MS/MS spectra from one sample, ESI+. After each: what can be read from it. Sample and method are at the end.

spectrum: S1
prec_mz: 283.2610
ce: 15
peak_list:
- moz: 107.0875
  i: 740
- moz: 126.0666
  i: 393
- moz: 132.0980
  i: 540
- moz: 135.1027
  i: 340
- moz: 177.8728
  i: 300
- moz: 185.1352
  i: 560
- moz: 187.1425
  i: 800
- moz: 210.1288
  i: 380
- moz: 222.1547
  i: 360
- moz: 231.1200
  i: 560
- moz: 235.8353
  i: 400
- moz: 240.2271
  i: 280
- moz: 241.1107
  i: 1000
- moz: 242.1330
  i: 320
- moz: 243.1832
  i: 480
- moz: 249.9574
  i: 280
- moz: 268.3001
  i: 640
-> The ion is C18H35O2+. May be an in-source fragment. Much of the strong signal is not assigned to this ion. Eluted at 507 s.

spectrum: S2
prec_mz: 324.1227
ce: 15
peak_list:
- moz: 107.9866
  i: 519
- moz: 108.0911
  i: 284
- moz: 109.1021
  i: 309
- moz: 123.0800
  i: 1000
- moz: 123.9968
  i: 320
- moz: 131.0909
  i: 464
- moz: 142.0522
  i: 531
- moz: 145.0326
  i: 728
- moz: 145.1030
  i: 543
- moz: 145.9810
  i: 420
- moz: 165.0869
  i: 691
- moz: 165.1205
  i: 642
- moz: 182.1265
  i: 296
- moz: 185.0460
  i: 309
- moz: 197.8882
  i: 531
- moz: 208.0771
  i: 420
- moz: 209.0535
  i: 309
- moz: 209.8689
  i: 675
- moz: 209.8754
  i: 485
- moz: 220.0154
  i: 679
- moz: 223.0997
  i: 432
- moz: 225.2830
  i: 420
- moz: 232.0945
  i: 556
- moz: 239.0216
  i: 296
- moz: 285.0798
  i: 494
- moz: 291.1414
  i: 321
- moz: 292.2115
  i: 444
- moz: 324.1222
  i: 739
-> Tentative composition C19H18NO4+. Much of the strong signal is not assigned to this ion. Eluted at 247 s.

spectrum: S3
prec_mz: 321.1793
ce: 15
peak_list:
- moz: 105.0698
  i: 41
  ion: "C8H9+"
- moz: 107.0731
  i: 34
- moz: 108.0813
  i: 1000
  ion: "C7H10N+"
- moz: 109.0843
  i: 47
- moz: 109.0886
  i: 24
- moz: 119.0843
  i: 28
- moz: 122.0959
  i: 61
  ion: "C8H12N+"
- moz: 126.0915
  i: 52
  ion: "C7H12NO+"
- moz: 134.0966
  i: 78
  ion: "C9H12N+"
- moz: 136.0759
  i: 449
  ion: "C8H10NO+"
- moz: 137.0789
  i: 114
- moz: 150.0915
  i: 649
  ion: "C9H12NO+"
- moz: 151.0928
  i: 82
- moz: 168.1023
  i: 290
  ion: "C9H14NO2+"
- moz: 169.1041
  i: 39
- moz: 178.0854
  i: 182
  ion: "C10H12NO2+"
- moz: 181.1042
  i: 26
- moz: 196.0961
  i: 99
  ion: "C10H14NO3+"
- moz: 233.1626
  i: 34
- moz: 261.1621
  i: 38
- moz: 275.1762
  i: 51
  ion: "C16H23N2O2+ loss of CH2O2"
- moz: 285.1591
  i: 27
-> Ion C17H25N2O4+, likely [M+H]+ of C17H24N2O4; structure open. Confidence 0.87. Eluted at 368 s.

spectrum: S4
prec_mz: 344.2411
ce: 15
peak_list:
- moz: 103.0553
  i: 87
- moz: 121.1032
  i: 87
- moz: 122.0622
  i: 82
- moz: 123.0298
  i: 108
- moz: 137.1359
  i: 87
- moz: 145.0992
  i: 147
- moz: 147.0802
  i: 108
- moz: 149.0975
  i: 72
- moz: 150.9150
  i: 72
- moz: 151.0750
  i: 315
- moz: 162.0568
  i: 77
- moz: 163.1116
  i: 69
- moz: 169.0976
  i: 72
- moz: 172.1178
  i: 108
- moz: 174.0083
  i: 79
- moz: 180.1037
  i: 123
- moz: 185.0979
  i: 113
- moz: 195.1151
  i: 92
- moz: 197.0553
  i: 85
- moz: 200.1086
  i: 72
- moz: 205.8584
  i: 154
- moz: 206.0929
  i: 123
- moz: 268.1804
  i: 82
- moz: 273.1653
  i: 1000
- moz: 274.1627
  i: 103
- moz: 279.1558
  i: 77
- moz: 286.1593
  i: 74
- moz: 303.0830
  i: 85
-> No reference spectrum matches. No formula scored well. By mass alone: 103.0553 C8H7+. Eluted at 353 s.

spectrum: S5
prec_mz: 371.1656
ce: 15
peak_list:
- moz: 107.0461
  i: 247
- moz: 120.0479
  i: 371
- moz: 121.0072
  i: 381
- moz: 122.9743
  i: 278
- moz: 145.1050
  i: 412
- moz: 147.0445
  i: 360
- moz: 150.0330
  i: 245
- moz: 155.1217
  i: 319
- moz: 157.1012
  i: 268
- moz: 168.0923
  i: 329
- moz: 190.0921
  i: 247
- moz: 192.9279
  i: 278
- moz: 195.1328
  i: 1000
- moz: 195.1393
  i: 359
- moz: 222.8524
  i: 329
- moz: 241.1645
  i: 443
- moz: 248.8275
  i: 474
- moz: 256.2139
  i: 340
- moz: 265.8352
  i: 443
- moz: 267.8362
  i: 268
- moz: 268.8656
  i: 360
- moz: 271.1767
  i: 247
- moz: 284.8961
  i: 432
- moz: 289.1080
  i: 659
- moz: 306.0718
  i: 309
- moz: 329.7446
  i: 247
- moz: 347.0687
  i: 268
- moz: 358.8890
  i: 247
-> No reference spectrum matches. No formula scored well. Losses from the precursor: C6H8O6 to 195.1328. By mass alone: 157.1012 C12H13+. Eluted at 311 s.

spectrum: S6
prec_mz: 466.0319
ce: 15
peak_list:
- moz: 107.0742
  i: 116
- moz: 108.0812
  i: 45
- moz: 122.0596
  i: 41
  ion: "C7H8NO+"
- moz: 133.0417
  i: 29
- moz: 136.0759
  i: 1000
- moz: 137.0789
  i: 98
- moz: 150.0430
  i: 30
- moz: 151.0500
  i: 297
  ion: "C7H7N2O2+"
- moz: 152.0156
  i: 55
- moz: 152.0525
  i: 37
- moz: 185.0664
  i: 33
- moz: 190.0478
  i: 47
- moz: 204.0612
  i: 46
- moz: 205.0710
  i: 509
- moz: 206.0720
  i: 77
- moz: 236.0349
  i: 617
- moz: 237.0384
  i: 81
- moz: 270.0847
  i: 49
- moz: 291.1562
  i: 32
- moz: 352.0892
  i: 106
  ion: "C16H13F3N3O3+"
- moz: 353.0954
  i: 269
  ion: "C16H15F2N2O5+"
- moz: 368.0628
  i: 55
  ion: "C16H15FNO6S+ loss of F2N2S"
- moz: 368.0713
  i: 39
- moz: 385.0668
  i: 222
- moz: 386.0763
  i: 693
  ion: "C16H15F3N3O3S+ loss of SO3"
- moz: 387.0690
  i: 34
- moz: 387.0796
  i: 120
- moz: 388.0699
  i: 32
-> Ion C16H15F3N3O6S2+, likely [M+H]+ of C16H14F3N3O6S2; structure open. Confidence 0.86. Eluted at 316 s.

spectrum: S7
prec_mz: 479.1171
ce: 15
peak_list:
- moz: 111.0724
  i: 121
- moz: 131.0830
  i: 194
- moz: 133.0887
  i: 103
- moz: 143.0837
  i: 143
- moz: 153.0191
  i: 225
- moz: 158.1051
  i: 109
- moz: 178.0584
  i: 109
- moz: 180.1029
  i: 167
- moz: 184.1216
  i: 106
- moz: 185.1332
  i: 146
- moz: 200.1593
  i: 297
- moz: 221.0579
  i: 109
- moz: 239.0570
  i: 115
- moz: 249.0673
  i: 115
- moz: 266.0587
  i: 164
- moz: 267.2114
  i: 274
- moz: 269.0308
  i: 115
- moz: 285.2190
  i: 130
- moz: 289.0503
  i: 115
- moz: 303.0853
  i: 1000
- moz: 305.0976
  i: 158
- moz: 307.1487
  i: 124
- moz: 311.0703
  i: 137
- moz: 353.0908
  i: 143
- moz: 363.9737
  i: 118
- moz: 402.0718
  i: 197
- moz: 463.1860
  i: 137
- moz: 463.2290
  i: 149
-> The ion is C22H23O12+. A better scan would help confirm this. Much of the strong signal is not assigned to this ion. Eluted at 297 s.

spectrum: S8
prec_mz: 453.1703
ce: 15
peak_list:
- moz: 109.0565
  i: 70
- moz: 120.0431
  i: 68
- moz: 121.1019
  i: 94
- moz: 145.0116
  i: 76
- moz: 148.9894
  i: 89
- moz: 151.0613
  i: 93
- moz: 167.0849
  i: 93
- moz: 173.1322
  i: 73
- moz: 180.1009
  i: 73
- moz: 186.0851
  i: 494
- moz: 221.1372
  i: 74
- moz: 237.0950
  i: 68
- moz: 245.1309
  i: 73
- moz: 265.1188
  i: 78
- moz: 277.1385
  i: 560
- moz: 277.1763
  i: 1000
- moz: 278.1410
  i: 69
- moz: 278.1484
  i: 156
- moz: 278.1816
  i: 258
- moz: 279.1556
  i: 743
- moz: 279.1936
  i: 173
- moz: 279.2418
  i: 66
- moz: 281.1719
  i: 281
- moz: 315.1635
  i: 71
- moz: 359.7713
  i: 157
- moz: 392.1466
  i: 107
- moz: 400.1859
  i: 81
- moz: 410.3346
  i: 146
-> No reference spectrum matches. No formula scored well. Losses from the precursor: C6H8O6 to 277.1385. By mass alone: 121.1019 C9H13+. Eluted at 395 s.

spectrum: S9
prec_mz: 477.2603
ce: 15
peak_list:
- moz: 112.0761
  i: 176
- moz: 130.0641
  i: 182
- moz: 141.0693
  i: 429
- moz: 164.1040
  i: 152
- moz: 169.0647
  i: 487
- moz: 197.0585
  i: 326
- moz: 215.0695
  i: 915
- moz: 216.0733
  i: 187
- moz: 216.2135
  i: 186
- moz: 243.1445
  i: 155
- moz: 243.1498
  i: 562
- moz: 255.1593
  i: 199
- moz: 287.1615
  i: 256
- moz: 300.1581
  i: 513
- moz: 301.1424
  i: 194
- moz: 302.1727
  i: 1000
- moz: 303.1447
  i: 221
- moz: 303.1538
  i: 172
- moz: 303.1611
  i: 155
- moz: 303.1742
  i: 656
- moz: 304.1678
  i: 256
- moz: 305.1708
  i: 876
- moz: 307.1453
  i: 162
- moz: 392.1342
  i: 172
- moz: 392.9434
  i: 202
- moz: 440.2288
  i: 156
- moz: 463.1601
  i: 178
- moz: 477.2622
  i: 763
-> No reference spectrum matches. Tentative formulas, best first: C25H37N2O7+ 0.09. Eluted at 394 s.

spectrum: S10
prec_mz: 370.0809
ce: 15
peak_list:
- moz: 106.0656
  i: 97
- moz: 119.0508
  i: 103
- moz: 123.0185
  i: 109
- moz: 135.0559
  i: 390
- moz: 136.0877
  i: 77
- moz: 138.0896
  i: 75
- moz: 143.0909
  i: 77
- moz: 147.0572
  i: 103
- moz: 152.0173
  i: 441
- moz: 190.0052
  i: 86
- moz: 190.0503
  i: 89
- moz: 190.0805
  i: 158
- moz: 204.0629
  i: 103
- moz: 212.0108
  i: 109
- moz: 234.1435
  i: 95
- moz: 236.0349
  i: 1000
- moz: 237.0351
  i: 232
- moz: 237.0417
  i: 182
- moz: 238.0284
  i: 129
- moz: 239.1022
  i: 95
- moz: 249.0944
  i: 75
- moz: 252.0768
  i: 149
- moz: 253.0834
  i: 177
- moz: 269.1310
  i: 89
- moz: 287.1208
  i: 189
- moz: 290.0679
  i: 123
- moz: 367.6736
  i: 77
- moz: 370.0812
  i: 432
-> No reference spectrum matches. No formula scored well. By mass alone: 106.0656 C7H8N+. Eluted at 331 s.

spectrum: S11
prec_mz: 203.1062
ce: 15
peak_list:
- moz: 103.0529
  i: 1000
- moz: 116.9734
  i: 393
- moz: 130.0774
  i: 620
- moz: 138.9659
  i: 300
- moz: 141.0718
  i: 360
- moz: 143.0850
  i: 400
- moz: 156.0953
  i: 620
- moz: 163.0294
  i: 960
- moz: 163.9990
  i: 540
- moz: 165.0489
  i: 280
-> Tentative composition C13H15O2+. Much of the strong signal is not assigned to this ion. Eluted at 312 s.

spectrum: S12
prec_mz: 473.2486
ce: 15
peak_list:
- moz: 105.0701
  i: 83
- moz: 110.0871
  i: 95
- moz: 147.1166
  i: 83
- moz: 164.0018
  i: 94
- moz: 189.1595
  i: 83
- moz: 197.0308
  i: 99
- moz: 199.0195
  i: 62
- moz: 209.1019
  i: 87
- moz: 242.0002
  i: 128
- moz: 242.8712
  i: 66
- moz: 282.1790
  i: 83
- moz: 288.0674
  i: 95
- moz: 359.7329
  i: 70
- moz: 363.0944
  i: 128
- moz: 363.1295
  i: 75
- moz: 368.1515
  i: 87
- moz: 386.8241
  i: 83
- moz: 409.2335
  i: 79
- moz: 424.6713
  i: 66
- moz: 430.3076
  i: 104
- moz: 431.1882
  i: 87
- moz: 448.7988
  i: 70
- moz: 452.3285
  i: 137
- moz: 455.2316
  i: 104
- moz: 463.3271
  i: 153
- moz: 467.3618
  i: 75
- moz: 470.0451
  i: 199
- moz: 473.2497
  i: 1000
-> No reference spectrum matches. No formula scored well. Losses from the precursor: CH2O2 + H2O to 409.2335. By mass alone: 105.0701 C8H9+. Eluted at 502 s.

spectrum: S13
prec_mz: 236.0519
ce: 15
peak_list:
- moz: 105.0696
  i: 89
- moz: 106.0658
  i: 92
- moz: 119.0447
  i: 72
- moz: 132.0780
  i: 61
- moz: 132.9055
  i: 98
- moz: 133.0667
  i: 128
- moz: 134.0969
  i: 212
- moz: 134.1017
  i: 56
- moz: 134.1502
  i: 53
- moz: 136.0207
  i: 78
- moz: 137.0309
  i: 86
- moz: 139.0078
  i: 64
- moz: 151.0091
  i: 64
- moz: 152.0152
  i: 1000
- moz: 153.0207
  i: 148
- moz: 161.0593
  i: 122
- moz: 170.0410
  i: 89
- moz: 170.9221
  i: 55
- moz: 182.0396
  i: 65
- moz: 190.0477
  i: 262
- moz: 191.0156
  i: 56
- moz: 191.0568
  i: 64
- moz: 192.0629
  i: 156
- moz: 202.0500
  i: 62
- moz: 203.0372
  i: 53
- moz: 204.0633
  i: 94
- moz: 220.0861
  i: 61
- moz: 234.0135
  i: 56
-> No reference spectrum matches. Tentative formulas, best first: C7H14N3O2S2+ 0.13. Losses from the precursor: CO2 to 192.0629, CH2O2 to 190.0477. By mass alone: 106.0658 C7H8N+. Eluted at 255 s.

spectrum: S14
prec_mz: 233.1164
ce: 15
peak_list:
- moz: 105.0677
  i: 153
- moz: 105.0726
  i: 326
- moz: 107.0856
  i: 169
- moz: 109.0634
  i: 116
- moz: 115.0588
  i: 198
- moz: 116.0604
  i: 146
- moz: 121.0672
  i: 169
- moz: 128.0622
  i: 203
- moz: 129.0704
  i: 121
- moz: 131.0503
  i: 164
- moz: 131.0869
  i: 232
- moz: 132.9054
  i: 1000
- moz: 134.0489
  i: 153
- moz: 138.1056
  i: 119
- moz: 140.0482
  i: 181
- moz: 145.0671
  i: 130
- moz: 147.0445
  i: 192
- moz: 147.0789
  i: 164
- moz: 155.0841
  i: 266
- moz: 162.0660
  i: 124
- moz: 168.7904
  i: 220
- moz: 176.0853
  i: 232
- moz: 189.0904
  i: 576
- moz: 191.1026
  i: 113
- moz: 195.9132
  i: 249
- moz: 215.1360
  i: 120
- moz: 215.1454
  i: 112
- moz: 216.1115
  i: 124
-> Tentative composition C14H17O3+. Much of the strong signal is not assigned to this ion. Eluted at 281 s.

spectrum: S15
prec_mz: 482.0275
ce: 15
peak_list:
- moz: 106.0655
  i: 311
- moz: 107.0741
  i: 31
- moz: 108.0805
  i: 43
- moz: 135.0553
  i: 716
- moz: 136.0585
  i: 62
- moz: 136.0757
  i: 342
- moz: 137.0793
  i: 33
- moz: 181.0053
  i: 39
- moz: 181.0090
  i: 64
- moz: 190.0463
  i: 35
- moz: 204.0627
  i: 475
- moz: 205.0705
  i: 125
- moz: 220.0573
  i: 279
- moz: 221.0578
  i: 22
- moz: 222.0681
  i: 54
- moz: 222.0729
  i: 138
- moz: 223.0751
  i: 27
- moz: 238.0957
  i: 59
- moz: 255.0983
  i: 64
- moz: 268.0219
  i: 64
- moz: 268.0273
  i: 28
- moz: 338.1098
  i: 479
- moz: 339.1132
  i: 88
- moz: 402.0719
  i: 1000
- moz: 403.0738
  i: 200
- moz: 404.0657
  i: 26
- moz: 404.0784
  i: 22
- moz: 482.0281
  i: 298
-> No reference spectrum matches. No formula scored well. Losses from the precursor: SO3 to 402.0719. By mass alone: 106.0655 C7H8N+. Eluted at 265 s.

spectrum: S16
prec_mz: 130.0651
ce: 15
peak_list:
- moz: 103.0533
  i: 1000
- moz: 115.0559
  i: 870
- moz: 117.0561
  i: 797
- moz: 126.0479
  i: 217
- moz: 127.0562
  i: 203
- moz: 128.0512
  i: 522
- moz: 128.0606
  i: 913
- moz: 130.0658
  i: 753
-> Tentative composition C9H8N+. A better scan would help confirm this. Eluted at 360 s.

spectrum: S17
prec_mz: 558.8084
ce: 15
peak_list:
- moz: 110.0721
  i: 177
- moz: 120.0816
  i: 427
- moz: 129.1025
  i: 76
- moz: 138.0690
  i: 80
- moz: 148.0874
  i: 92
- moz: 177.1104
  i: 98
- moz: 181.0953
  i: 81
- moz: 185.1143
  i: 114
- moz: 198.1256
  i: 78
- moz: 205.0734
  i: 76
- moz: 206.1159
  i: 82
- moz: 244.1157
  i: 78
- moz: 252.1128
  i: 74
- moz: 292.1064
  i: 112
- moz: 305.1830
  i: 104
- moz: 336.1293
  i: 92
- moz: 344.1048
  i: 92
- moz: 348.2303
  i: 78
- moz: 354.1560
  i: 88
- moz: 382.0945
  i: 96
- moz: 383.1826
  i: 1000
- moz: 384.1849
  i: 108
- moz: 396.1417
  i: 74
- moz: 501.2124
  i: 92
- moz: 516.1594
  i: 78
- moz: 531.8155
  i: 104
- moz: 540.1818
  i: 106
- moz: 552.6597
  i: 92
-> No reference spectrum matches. No formula scored well. By mass alone: 120.0816 C8H10N+. The spectrum may be mixed. Eluted at 344 s.

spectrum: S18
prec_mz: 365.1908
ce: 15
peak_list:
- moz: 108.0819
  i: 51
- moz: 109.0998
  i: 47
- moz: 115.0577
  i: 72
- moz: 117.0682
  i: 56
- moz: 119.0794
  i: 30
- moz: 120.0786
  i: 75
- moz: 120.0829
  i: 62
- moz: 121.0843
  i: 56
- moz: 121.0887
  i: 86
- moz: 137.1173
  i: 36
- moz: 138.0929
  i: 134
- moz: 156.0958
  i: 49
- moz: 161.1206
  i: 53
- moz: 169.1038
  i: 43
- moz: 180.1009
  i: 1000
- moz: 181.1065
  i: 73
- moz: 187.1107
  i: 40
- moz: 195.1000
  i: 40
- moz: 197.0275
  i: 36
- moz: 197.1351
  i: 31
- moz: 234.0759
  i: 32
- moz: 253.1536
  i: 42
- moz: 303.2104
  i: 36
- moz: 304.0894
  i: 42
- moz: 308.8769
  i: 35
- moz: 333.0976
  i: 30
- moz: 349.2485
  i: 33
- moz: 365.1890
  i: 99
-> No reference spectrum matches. No formula scored well. By mass alone: 138.0929 C8H12NO+, 108.0819 C7H10N+. Eluted at 362 s.

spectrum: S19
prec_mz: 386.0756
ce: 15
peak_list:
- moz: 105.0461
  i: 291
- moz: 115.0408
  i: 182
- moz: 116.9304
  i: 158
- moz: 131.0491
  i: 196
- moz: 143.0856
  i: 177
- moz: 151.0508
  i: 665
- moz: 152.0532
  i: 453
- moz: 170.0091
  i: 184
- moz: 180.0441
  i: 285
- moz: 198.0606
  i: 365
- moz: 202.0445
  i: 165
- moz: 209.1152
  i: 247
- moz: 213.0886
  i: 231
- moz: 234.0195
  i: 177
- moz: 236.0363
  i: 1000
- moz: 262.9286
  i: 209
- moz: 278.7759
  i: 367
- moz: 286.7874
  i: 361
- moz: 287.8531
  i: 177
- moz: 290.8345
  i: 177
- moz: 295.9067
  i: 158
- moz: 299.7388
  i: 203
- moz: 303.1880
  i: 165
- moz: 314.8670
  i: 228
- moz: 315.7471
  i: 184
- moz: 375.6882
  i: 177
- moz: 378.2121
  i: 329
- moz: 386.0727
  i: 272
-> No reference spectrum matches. No formula scored well. By mass alone: 170.0091 C6H4NO5+, 143.0856 C11H11+. Eluted at 320 s.

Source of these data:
Mass spectrometer: Waters SYNAPT G2-S
